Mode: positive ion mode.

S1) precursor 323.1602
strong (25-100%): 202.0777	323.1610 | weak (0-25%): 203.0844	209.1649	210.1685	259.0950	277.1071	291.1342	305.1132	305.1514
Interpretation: Losses from the precursor: CH4O to 291.1342. Retention time: 3.2 min.

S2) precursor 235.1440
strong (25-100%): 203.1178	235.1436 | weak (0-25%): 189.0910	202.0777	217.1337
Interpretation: C13H19N2O2+; most likely C13H18N2O2 as [M+H]+. No structure assigned. Retention time: 3.3 min.
Peaks: 189.0910: C12H13O2+ (loss of CH6N2); 203.1178: C12H15N2O+ (loss of CH4O); 217.1337: C13H17N2O+ (loss of H2O); 235.1436: C13H19N2O2+ precursor

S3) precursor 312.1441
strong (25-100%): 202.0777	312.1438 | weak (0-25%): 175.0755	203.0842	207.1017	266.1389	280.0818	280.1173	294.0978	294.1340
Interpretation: C15H22NO6+; most likely C15H21NO6 as [M+H]+. No structure assigned. Retention time: 3.3 min.
Possible structures for C15H21NO6 [M+H]+ (probability): 21% Domoic acid, CC(=CC=CC(C)C(=O)O)C1CNC(C(=O)O)C1CC(=O)O; 79% other
Peaks: 175.0755: C11H11O2+ (loss of C4H11NO4); 207.1017: C12H15O3+ (loss of C3H7NO3); 266.1389: C14H20NO4+ (loss of CH2O2); 280.1173: C14H18NO5+ (loss of CH4O); 294.1340: C15H20NO5+ (loss of H2O); 312.1438: C15H22NO6+ precursor

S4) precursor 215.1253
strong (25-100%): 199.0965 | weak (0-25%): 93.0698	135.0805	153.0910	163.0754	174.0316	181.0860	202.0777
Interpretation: Composition C9H20NaO4+; not identified further. This ion alone may not settle the call. Some main peaks are unassigned, so the spectrum may be mixed. Retention time: 3.3 min.

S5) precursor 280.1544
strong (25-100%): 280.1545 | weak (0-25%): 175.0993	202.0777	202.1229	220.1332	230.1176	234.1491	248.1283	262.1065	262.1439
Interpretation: Composition C15H22NO4+; not identified further. Retention time: 3.2 min.
Peaks: 175.0993: C11H13NO+•; 202.1229: C13H16NO+ (loss of C2H6O3); 220.1332: C13H18NO2+ (loss of C2H4O2); 230.1176: C14H16NO2+ (loss of CH6O2); 234.1491: C14H20NO2+ (loss of CH2O2); 248.1283: C14H18NO3+ (loss of CH4O); 262.1439: C15H20NO3+ (loss of H2O); 280.1545: C15H22NO4+ precursor

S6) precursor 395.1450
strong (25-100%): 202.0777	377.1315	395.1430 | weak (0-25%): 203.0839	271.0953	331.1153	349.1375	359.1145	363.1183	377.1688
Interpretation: Losses from the precursor: CH4O to 363.1183. Retention time: 3.2 min.

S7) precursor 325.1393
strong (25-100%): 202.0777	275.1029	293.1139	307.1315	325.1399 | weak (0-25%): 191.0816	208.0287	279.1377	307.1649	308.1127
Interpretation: Composition C15H21N2O6+; not identified further. A better scan would help confirm this. Retention time: 3.3 min.

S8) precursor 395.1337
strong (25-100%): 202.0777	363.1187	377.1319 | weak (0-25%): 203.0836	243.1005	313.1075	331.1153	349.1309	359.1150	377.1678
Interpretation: Not annotated. Retention time: 3.3 min.

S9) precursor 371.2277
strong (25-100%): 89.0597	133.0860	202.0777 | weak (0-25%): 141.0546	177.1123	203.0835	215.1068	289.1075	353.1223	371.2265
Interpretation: Best ion formula, uncertain: C16H35O9+. Retention time: 3.2 min.
Peaks: 89.0597: C4H9O2+; 133.0860: C6H13O3+; 141.0546: C7H9O3+; 177.1123: C8H17O4+ (loss of C8H18O5); 371.2265: C16H35O9+ precursor

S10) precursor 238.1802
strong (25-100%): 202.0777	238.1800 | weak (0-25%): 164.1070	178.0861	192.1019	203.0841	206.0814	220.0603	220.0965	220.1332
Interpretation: Small ions: 164.1070 C10H14NO+. Retention time: 3.3 min.

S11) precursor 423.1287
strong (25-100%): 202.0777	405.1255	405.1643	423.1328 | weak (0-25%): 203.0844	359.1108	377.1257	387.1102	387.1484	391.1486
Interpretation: Unassigned. Retention time: 3.2 min.

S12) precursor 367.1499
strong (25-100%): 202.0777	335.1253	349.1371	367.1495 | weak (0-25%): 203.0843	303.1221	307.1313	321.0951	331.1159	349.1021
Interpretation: Best ion formula, uncertain: C17H23N2O7+. The call may need more than this one scan. Retention time: 3.3 min.

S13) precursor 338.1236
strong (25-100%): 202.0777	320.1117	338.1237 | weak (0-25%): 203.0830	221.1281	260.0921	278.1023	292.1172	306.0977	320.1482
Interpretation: Best ion formula, uncertain: C16H20NO7+. Retention time: 3.2 min.

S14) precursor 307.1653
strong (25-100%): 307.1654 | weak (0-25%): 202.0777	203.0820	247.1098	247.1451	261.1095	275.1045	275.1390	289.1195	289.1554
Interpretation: Reads as calcium adduct ion (CaC10H27N4O4+). Retention time: 3.4 min.

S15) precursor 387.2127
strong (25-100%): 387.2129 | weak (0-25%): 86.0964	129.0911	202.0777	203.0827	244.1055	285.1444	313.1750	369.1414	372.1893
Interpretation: Small ions: 129.0911 C7H13O2+, 86.0964 C5H12N+. Retention time: 3.4 min.

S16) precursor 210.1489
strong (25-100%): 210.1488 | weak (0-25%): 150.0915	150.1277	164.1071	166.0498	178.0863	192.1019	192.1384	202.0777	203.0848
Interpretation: Best ion formula, uncertain: C12H20NO2+. Retention time: 3.4 min.

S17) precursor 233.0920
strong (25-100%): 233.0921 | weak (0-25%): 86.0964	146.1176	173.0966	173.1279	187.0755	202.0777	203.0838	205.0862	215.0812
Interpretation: Best ion formula, uncertain: C12H13N2O3+. May be an in-source fragment. Retention time: 3.2 min.

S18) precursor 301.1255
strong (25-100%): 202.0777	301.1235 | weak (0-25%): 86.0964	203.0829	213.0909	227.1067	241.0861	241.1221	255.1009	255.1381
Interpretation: Small ions: 86.0964 C5H12N+. Retention time: 3.3 min.

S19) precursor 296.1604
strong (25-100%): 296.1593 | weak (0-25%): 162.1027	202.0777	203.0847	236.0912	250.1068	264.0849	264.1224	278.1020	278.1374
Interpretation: Best ion formula, uncertain: C14H22N3O4+. This ion alone may not settle the call. Retention time: 3.2 min.

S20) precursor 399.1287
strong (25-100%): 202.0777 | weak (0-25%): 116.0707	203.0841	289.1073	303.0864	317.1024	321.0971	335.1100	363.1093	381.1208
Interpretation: C18H23O10+; most likely C18H22O10 as [M+H]+. No structure assigned. Retention time: 3.4 min.
Peaks: 289.1073: C16H17O5+ (loss of C2H6O5); 303.0864: C16H15O6+ (loss of C2H8O4); 317.1024: C17H17O6+ (loss of CH6O4); 321.0971: C16H17O7+ (loss of C2H6O3)

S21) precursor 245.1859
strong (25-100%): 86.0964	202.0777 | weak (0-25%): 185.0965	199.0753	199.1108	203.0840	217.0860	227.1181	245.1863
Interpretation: [M+H]+ of C12H24N2O3; a weak lead is Leucylleucine, CC(C)CC(N)C(=O)NC(CC(C)C)C(=O)O or something close to it. Class: Carboxylic acids and derivatives. Retention time: 3.3 min.
Possible structures for C12H24N2O3 [M+H]+ (probability): 8% Leucylleucine, CC(C)CC(N)C(=O)NC(CC(C)C)C(=O)O; 6% H-Leu-Ile-OH, CCC(C)C(NC(=O)C(N)CC(C)C)C(=O)O; 86% other
Peaks: 86.0964: C5H12N+ (loss of C7H13NO3); 245.1863: C12H25N2O3+ precursor

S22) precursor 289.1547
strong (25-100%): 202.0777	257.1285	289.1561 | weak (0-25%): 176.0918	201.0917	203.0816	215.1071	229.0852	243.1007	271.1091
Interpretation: C16H21N2O3+; most likely C16H20N2O3 as [M+H]+. No structure assigned. Retention time: 3.4 min.
Peaks: 201.0917: C13H13O2+ (loss of C3H8N2O); 215.1071: C14H15O2+ (loss of C2H6N2O); 229.0852: C14H13O3+ (loss of C2H8N2); 243.1007: C15H15O3+ (loss of CH6N2); 257.1285: C15H17N2O2+ (loss of CH4O); 289.1561: C16H21N2O3+ precursor

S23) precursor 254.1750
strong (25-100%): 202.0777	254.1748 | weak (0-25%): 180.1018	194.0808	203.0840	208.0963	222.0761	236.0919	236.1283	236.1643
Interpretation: Best ion formula, uncertain: C14H24NO3+. Retention time: 3.3 min.

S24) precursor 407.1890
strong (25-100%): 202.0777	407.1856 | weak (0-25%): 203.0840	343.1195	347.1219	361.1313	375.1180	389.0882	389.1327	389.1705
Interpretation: Reads as calcium adduct ion (CaC16H35N2O5S+). Retention time: 3.3 min.

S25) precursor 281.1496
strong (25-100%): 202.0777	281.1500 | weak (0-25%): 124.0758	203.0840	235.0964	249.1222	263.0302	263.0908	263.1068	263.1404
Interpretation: Reads as calcium adduct ion (CaC8H25N4O4+). Retention time: 3.4 min.

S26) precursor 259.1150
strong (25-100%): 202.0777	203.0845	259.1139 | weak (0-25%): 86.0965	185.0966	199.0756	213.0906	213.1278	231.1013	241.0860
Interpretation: Small ions: 86.0965 C5H12N+. Retention time: 3.3 min.

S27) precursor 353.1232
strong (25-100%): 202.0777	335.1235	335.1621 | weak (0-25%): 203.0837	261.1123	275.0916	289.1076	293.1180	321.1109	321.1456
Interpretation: C17H21O8+; most likely C17H20O8 as [M+H]+. No structure assigned. Retention time: 3.3 min.
Peaks: 261.1123: C15H17O4+ (loss of C2H4O4); 275.0916: C15H15O5+ (loss of C2H6O3); 289.1076: C16H17O5+ (loss of CH2O2 + H2O)

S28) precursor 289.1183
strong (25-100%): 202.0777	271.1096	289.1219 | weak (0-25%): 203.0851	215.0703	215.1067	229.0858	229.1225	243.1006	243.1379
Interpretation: Not annotated. Retention time: 3.2 min.

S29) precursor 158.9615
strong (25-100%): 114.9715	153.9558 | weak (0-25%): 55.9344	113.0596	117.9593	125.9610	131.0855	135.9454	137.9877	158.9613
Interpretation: Reads as inorganic or metal-containing ion. Retention time: 3.4 min.

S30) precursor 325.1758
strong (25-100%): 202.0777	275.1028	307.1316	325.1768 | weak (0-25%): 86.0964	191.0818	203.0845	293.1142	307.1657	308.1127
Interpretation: Reads as calcium adduct ion (CaC10H29N4O5+). Retention time: 3.3 min.

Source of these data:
Listed for the study as a whole: Synechococcus, environmental samples
Acquired on: Orbitrap Exploris 480
Study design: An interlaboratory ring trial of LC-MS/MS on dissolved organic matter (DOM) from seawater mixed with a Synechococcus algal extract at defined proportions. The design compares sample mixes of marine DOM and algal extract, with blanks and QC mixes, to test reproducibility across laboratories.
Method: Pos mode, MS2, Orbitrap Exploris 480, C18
Material: marine DOM extract only
Dataset: DOM Interlab Ring Trial LCMS - Lab 26
